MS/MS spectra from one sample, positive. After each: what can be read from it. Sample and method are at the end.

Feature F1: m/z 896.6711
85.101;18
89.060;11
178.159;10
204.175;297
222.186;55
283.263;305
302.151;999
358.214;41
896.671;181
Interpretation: Ion formula probably C45H95NNaO14+. Another ion of the same compound would help confirm this. Confidence 0.68. It comes off at 6.1 min.
Assigned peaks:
896.671 C45H95NNaO14+ (precursor)
283.263 C18H35O2+

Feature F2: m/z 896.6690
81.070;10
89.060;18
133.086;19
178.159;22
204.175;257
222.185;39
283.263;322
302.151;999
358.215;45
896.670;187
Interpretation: Ion formula probably C45H95NNaO14+. Another ion of the same compound would help confirm this. Confidence 0.71. It comes off at 6.1 min.
Assigned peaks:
896.670 C45H95NNaO14+ (precursor)
283.263 C18H35O2+

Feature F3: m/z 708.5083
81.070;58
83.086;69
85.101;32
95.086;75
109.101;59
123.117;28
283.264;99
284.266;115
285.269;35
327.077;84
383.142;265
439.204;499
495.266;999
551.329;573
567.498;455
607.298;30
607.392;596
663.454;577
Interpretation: Neutral losses: C2H7N to 663.454. Fragments with one fitting formula: 83.086 C6H11+. Formula: undetermined. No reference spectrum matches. It comes off at 6.1 min.

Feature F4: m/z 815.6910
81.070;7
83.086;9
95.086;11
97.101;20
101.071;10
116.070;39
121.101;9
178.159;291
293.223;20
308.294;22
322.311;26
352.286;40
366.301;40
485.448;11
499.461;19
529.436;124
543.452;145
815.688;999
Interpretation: Fragments with one fitting formula: 116.070 C5H10NO2+, 97.101 C7H13+. Formula: undetermined. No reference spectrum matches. It comes off at 6.1 min.

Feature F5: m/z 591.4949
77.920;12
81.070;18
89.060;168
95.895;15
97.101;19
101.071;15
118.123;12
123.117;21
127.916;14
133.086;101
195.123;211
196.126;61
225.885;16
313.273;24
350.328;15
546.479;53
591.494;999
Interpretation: Ion formula probably C35H68NaO5+. It comes off at 6.1 min.
Assigned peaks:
591.494 C35H68NaO5+ (precursor)
313.273 C19H37O3+
195.123 C8H19O5+
123.117 C9H15+
97.101 C7H13+
81.070 C6H9+

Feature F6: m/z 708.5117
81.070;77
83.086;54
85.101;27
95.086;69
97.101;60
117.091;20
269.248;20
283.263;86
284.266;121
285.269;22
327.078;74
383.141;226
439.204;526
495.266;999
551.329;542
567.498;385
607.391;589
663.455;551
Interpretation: Neutral losses: C2H7N to 663.455, C2H8NO4P to 567.498. Fragments with one fitting formula: 97.101 C7H13+, 83.086 C6H11+. Formula: undetermined. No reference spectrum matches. It comes off at 6.1 min.

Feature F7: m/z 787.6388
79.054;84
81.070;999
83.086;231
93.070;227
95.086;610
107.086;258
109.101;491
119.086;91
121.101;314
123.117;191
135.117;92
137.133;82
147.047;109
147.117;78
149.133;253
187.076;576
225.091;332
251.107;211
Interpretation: Ion C56H83O2+, likely [M+H]+ of C56H82O2; structure open. Class: Prenol lipids. Confidence 0.81. It comes off at 6.1 min.
Structure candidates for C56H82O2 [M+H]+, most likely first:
beta-dihydromenaquinone-9, CC(C)=CCCC(C)=CCCC(C)=CCCC(C)=CCCC(C)=CCCC(C)=CCCC(C)=CCCC(C)CCCC(C)=CCC1=C(C)C(=O)c2ccccc2C1=O (0.16)
not listed (0.84)
Assigned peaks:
251.107 C17H15O2+
225.091 C15H13O2+
187.076 C12H11O2+
149.133 C11H17+
147.117 C11H15+
137.133 C10H17+
135.117 C10H15+
123.117 C9H15+
121.101 C9H13+
119.086 C9H11+
109.101 C8H13+
107.086 C8H11+
95.086 C7H11+
93.070 C7H9+
83.086 C6H11+
81.070 C6H9+
79.054 C6H7+

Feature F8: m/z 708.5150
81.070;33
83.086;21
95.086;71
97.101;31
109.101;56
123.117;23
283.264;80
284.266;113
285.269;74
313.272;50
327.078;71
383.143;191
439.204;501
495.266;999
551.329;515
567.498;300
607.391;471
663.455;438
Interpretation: Neutral losses: C2H7N to 663.455, C2H8NO4P to 567.498. Formula: undetermined. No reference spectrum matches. It comes off at 6.1 min.

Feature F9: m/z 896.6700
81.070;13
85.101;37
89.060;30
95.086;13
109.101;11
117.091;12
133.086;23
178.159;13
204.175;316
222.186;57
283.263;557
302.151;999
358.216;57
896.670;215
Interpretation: Ion formula probably C45H95NNaO14+. Another ion of the same compound would help confirm this. Confidence 0.68. It comes off at 6.1 min.
Assigned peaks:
896.670 C45H95NNaO14+ (precursor)
283.263 C18H35O2+

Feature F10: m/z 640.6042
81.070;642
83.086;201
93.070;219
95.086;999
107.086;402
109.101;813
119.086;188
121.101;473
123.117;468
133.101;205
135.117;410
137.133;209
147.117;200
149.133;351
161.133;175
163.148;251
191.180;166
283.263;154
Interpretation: Formula candidates: C43H78NO2+ 0.71. Top candidate: [M+NH4]+ of C43H74O2. If C43H78NO2+: peaks explained: 283.263 C18H35O2+, 191.180 C14H23+, 163.148 C12H19+, 161.133 C12H17+, 149.133 C11H17+, 147.117 C11H15+, 137.133 C10H17+, 135.117 C10H15+, 133.101 C10H13+, 123.117 C9H15+, 121.101 C9H13+, 119.086 C9H11+, 109.101 C8H13+, 107.086 C8H11+, 95.086 C7H11+, 93.070 C7H9+, 83.086 C6H11+, 81.070 C6H9+. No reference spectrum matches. It comes off at 6.1 min.

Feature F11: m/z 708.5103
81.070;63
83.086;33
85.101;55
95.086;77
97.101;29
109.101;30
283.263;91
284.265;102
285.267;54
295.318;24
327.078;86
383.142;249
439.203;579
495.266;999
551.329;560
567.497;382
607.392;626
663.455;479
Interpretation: Neutral losses: C2H7N to 663.455, C2H8NO4P to 567.497. Fragments with one fitting formula: 85.101 C6H13+. Formula: undetermined. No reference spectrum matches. It comes off at 6.1 min.

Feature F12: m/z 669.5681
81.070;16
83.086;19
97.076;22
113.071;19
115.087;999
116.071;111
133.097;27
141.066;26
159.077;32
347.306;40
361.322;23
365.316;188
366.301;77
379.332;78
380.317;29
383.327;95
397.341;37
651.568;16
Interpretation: Fragments with one fitting formula: 116.071 C5H10NO2+, 115.087 C5H11N2O+. Formula: undetermined. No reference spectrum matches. It comes off at 6.2 min.

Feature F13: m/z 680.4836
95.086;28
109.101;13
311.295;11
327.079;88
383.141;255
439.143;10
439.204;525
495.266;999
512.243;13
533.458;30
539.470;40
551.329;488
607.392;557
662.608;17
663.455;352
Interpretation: Likely Tris(2,4-di-tert-butylphenyl)phosphate, CC(C)(C)c1ccc(OP(=O)(Oc2ccc(C(C)(C)C)cc2C(C)(C)C)Oc2ccc(C(C)(C)C)cc2C(C)(C)C)c(C(C)(C)C)c1 (C42H63O4P, [M+NH4]+). Confidence 0.84. It comes off at 6.2 min.
Structure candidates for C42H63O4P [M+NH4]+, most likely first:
Tris(2,4-di-tert-butylphenyl)phosphate, CC(C)(C)c1ccc(OP(=O)(Oc2ccc(C(C)(C)C)cc2C(C)(C)C)Oc2ccc(C(C)(C)C)cc2C(C)(C)C)c(C(C)(C)C)c1 (0.84)
not listed (0.16)
Assigned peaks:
663.455 C42H64O4P+ (loss of NH3)
607.392 C38H56O4P+ (loss of C4H11N)
551.329 C34H48O4P+
495.266 C30H40O4P+
439.204 C26H32O4P+
383.141 C22H24O4P+

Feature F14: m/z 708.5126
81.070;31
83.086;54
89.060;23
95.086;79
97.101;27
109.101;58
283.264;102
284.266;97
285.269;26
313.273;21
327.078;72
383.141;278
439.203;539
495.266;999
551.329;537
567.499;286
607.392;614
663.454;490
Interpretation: Neutral losses: C2H7N to 663.454, C2H8NO4P to 567.499. Fragments with one fitting formula: 83.086 C6H11+. Formula: undetermined. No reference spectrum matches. It comes off at 6.2 min.

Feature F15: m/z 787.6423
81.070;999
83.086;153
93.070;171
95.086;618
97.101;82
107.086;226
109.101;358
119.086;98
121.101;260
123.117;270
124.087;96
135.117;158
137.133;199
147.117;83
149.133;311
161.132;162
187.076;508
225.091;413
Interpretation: Ion C56H83O2+, likely [M+H]+ of C56H82O2; structure open. Confidence 0.81. It comes off at 6.2 min.
Structure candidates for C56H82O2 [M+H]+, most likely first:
beta-dihydromenaquinone-9, CC(C)=CCCC(C)=CCCC(C)=CCCC(C)=CCCC(C)=CCCC(C)=CCCC(C)=CCCC(C)CCCC(C)=CCC1=C(C)C(=O)c2ccccc2C1=O (0.16)
not listed (0.84)
Assigned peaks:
225.091 C15H13O2+
187.076 C12H11O2+
161.132 C12H17+
149.133 C11H17+
147.117 C11H15+
137.133 C10H17+
135.117 C10H15+
123.117 C9H15+
121.101 C9H13+
119.086 C9H11+
109.101 C8H13+
107.086 C8H11+
97.101 C7H13+
95.086 C7H11+
93.070 C7H9+
83.086 C6H11+
81.070 C6H9+

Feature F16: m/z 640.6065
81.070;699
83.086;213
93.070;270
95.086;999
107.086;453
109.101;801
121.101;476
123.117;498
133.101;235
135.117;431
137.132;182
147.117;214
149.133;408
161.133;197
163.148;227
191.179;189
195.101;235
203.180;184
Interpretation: Formula candidates: C43H78NO2+ 0.68. Top candidate: [M+NH4]+ of C43H74O2. If C43H78NO2+: assigned ions: 203.180 C15H23+, 191.179 C14H23+, 163.148 C12H19+, 161.133 C12H17+, 149.133 C11H17+, 147.117 C11H15+, 137.132 C10H17+, 135.117 C10H15+, 133.101 C10H13+, 123.117 C9H15+, 121.101 C9H13+, 109.101 C8H13+, 107.086 C8H11+, 95.086 C7H11+, 93.070 C7H9+, 83.086 C6H11+, 81.070 C6H9+. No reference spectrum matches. It comes off at 6.2 min.

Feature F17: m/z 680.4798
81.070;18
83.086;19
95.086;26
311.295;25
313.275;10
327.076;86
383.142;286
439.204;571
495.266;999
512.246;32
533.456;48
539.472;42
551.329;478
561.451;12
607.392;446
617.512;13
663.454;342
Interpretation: Likely Tris(2,4-di-tert-butylphenyl)phosphate, CC(C)(C)c1ccc(OP(=O)(Oc2ccc(C(C)(C)C)cc2C(C)(C)C)Oc2ccc(C(C)(C)C)cc2C(C)(C)C)c(C(C)(C)C)c1 (C42H63O4P, [M+NH4]+). Confidence 0.84. It comes off at 6.2 min.
Structure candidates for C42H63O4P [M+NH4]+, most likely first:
Tris(2,4-di-tert-butylphenyl)phosphate, CC(C)(C)c1ccc(OP(=O)(Oc2ccc(C(C)(C)C)cc2C(C)(C)C)Oc2ccc(C(C)(C)C)cc2C(C)(C)C)c(C(C)(C)C)c1 (0.84)
not listed (0.16)
Assigned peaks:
663.454 C42H64O4P+ (loss of NH3)
607.392 C38H56O4P+ (loss of C4H11N)
551.329 C34H48O4P+
495.266 C30H40O4P+
439.204 C26H32O4P+
383.142 C22H24O4P+
327.076 C18H16O4P+

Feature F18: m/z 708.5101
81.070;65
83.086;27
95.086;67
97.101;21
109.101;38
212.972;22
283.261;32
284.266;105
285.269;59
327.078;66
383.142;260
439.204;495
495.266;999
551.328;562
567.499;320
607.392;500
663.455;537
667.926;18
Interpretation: Neutral losses: C2H7N to 663.455. Formula candidates: C37H76NO7P2+ 0.19. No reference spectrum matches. It comes off at 6.2 min.

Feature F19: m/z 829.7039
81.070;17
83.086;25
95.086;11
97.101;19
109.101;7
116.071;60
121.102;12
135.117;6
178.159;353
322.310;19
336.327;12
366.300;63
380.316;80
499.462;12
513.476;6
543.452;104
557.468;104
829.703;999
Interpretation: Fragments with one fitting formula: 116.071 C5H10NO2+, 97.101 C7H13+, 83.086 C6H11+. Formula: undetermined. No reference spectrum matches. It comes off at 6.2 min.

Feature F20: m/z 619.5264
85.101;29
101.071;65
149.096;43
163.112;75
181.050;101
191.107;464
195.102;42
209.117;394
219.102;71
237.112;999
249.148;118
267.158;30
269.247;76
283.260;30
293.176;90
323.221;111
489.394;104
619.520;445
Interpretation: Fragments with one fitting formula: 101.071 C4H9N2O+. Formula candidates: C34H71N2O7+ 0.18; C39H71O5+ 0.13. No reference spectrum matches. It comes off at 6.2 min.

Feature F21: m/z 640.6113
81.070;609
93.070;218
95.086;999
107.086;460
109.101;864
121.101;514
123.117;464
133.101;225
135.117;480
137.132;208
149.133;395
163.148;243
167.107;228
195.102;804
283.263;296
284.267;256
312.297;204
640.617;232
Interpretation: Formula: undetermined. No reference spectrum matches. It comes off at 6.2 min.

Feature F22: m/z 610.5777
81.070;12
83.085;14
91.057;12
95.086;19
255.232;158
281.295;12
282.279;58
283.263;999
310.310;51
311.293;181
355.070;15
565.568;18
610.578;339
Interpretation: Ion formula probably C38H76NO4+. Confidence 0.82. It comes off at 6.2 min.
Structure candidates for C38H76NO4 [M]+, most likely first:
bis(2-hexadecanoyloxyethyl)-dimethylazanium, CCCCCCCCCCCCCCCC(=O)OCC[N+](C)(C)CCOC(=O)CCCCCCCCCCCCCCC (0.36)
not listed (0.64)
Assigned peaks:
610.578 C38H76NO4+ (precursor)
311.293 C20H39O2+
310.310 C20H40NO+
283.263 C18H35O2+
282.279 C18H36NO+
255.232 C16H31O2+

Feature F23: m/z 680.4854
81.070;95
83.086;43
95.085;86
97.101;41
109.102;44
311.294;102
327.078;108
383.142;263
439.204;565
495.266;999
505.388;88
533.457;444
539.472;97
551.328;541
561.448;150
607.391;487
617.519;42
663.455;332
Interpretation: Likely Tris(2,4-di-tert-butylphenyl)phosphate, CC(C)(C)c1ccc(OP(=O)(Oc2ccc(C(C)(C)C)cc2C(C)(C)C)Oc2ccc(C(C)(C)C)cc2C(C)(C)C)c(C(C)(C)C)c1 (C42H63O4P, [M+NH4]+). Confidence 0.80. It comes off at 6.3 min.
Structure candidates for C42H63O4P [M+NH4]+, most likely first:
Tris(2,4-di-tert-butylphenyl)phosphate, CC(C)(C)c1ccc(OP(=O)(Oc2ccc(C(C)(C)C)cc2C(C)(C)C)Oc2ccc(C(C)(C)C)cc2C(C)(C)C)c(C(C)(C)C)c1 (0.80)
not listed (0.20)
Assigned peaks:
663.455 C42H64O4P+ (loss of NH3)
607.391 C38H56O4P+ (loss of C4H11N)
561.448 C35H62O3P+
551.328 C34H48O4P+
505.388 C31H54O3P+
495.266 C30H40O4P+
439.204 C26H32O4P+
383.142 C22H24O4P+
109.102 C8H13+
97.101 C7H13+
95.085 C7H11+
83.086 C6H11+
81.070 C6H9+

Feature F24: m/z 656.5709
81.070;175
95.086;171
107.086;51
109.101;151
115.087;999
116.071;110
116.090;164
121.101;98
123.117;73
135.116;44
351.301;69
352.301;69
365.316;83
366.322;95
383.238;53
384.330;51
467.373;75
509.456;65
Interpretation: Fragments with one fitting formula: 116.071 C5H10NO2+, 115.087 C5H11N2O+. Formula: undetermined. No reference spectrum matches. It comes off at 6.3 min.

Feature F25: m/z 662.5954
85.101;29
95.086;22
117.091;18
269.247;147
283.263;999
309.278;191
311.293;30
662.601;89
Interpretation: Formula candidates: C38H80NO7+ 0.47; C45H76NO2+ 0.14. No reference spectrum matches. It comes off at 6.3 min.

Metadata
Mass spectrometer: Q-Exactive
Study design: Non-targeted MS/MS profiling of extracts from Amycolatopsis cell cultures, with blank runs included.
Run type: blank
Method: Q-Exactive LC-MS/MS
Project: Amycolatopsis Extracts
